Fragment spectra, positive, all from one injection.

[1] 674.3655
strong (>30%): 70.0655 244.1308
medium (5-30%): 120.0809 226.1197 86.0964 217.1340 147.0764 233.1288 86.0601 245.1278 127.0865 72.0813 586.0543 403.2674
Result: Low-mass fragments fit 147.0764 C5H11N2O3+, 127.0865 C6H11N2O+, 120.0809 C8H10N+, 86.0964 C5H12N+, 86.0601 C4H8NO+, 72.0813 C4H10N+, 70.0655 C4H8N+. Possible markers: 120.0809 (phenylalanine immonium), 70.0655 (proline immonium). Formula candidates: C35H52N3O10+ (score 0.18, explains 89%). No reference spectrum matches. RT = 245 s

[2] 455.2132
strong (>30%): 229.1186 [C10H17N2O4+] 70.0655 [C4H8N+] 183.1131 [C9H15N2O2+] 102.0550 [C4H8NO2+] 181.0972 [C9H13N2O2+] 84.0446 [C4H6NO+] 209.0923 [C10H13N2O3+] 72.0812 [C4H10N+]
medium (5-30%): 118.0864 [C5H12NO2+] 338.1350 [C15H20N3O6+] 247.1297 [C10H19N2O5+] 86.0969 [C5H12N+] 211.1094
Result: C20H31N4O8+; most likely C20H30N4O8 as [M+H]+. No structure assigned. (p = 0.87). RT = 246 s.
Candidates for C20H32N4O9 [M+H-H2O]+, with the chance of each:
CC(C)C(NC(=O)C(CCC(=O)O)NC(=O)C1CCCN1C(=O)C(N)CCC(=O)O)C(=O)O (in silico) 0.10
none of these 0.90

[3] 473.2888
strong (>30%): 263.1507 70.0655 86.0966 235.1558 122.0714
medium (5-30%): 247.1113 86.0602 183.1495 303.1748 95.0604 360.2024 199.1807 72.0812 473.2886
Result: Low-mass fragments fit 122.0714 C6H8N3+, 95.0604 C5H7N2+, 86.0966 C5H12N+, 86.0602 C4H8NO+, 72.0812 C4H10N+, 70.0655 C4H8N+. Possible markers: 86.0966 (leucine or isoleucine immonium), 70.0655 (proline immonium). No confident formula. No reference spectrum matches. RT = 260 s

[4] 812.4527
strong (>30%): 70.0656 [C4H8N+] 183.1494 [C10H19N2O+] 312.1920 [C15H26N3O4+] 217.1187 [C9H17N2O4+] 211.1443 [C11H19N2O2+] 72.0812 [C4H10N+] 285.1560 [C12H21N4O4+] 158.0927 [C6H12N3O2+] 318.1665 528.3024 186.0874 [C7H12N3O3+]
medium (5-30%): 294.1808 [C15H24N3O3+] 199.1080 [C9H15N2O3+] 215.1394 [C10H19N2O3+]
Result: Tentative composition C36H62N9O12+. (p = 0.74). RT = 238 s

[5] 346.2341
strong (>30%): 86.0966 [C5H12N+] 187.1442 [C9H19N2O2+] 215.1393 [C10H19N2O3+] 233.1497 [C10H21N2O4+]
medium (5-30%): 74.0604 [C3H8NO+] 142.1228 [C8H16NO+] 132.1020 [C6H14NO2+] 197.1285 [C10H17N2O2+]
weak (<5%): 328.2227 [C16H30N3O4+ (H2O lost)] 152.1068 [C9H14NO+]
Result: [M+H]+ of C16H31N3O5; a weak lead is Thr-Leu-Ile, CCC(C)C(NC(=O)C(CC(C)C)NC(=O)C(N)C(C)O)C(=O)O or something close to it. (p = 0.52). RT = 238 s.
Candidates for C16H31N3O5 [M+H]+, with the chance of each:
Thr-Ile-Ile, CCC(C)C(NC(=O)C(NC(=O)C(N)C(C)O)C(C)CC)C(=O)O 0.13
Thr-Ile-Leu, CCC(C)C(NC(=O)C(N)C(C)O)C(=O)NC(CC(C)C)C(=O)O 0.07
Thr-Leu-Ile, CCC(C)C(NC(=O)C(CC(C)C)NC(=O)C(N)C(C)O)C(=O)O 0.05
none of these 0.75

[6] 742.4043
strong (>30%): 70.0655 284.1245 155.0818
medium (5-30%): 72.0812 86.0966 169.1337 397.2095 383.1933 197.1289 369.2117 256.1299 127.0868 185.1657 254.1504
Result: Low-mass fragments fit 169.1337 C9H17N2O+, 155.0818 C7H11N2O2+, 127.0868 C6H11N2O+, 86.0966 C5H12N+, 72.0812 C4H10N+, 70.0655 C4H8N+. Possible markers: 86.0966 (leucine or isoleucine immonium), 70.0655 (proline immonium). No confident formula. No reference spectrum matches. RT = 242 s

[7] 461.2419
strong (>30%): 229.1550 [C11H21N2O3+] 70.0655 [C4H8N+]
medium (5-30%): 157.0974 [C7H13N2O2+] 205.1008 110.0714 [C5H8N3+]
weak (<5%): 251.1507 [C12H19N4O2+]
Result: Tentative composition C20H37N4O6S+. Likely class: Carboxylic acids and derivatives. This scan alone may not settle the call. (p = 0.89). RT = 234 s

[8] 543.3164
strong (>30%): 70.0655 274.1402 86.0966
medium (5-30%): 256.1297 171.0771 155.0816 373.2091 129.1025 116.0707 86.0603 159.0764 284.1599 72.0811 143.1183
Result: Low-mass fragments fit 171.0771 C7H11N2O3+, 159.0764 C6H11N2O3+, 155.0816 C7H11N2O2+, 143.1183 C7H15N2O+, 129.1025 C6H13N2O+, 116.0707 C5H10NO2+, 86.0966 C5H12N+, 86.0603 C4H8NO+, 72.0811 C4H10N+, 70.0655 C4H8N+. Possible markers: 86.0966 (leucine or isoleucine immonium), 70.0655 (proline immonium). No confident formula. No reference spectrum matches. RT = 259 s

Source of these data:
Organism: Flavonifractor plautii
Instrument: Q Exactive
This injection: method: C18 reverse phase, positive mode, Q Exactive; extract: methanol-water (1:1); time: 120 h; medium: diluted BHI (5x) with added chemical compounds; setting: anaerobic culture
Title: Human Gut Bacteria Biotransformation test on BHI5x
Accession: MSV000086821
